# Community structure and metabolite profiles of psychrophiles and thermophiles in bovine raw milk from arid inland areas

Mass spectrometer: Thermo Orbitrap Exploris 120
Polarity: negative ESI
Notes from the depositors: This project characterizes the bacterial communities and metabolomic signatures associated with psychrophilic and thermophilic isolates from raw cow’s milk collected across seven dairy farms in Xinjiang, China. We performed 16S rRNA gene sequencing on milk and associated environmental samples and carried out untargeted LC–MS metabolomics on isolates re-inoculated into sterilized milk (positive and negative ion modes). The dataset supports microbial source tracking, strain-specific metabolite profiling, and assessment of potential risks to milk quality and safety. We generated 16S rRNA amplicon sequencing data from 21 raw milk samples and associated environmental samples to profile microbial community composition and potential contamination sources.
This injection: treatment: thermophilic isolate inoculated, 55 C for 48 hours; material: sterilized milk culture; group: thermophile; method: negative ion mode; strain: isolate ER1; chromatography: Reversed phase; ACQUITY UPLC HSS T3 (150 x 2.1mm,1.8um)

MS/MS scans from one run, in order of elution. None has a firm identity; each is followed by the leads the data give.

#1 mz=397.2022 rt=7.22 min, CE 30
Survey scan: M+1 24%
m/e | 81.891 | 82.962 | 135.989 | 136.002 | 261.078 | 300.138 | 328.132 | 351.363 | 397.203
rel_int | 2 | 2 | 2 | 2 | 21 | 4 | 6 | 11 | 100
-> Likely formula C24H30O5 ([M-H]-, ion C24H29O5-).
Annotated peaks: 397.203: C24H29O5- (precursor); 328.132: C19H20O5-•; 300.138: C18H20O4-•; 261.078: C14H13O5- loss of C10H16

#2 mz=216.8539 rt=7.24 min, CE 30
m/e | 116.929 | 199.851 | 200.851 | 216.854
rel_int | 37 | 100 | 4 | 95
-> Reads as inorganic or metal-containing ion.

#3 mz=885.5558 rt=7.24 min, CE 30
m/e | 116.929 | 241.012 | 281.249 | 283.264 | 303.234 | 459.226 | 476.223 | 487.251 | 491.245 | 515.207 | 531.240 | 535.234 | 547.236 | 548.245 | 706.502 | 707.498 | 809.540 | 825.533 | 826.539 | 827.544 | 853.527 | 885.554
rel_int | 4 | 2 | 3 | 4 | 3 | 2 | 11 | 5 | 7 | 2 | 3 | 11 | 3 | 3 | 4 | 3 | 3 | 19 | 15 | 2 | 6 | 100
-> Best ion formula, uncertain: C55H73N4O6-. Likely class: Tetrapyrroles and derivatives. The spectrum may be mixed.
Annotated peaks: 885.554: C55H73N4O6- (precursor); 853.527: C54H69N4O5- loss of CH4O; 826.539: C53H70N4O4-•; 825.533: C53H69N4O4- loss of C2H4O2; 809.540: C53H69N4O3- loss of C2H4O3; 707.498: C50H63N2O- loss of C5H10N2O5; 706.502: C51H64NO- loss of C4H9N3O5; 548.245: C35H34NO5-; 547.236: C33H31N4O4-; 535.234: C32H31N4O4-; 531.240: C33H31N4O3-; 515.207: C29H29N3O6-•; 459.226: C23H31N4O6-; 303.234: C20H31O2-; 281.249: C18H33O2-
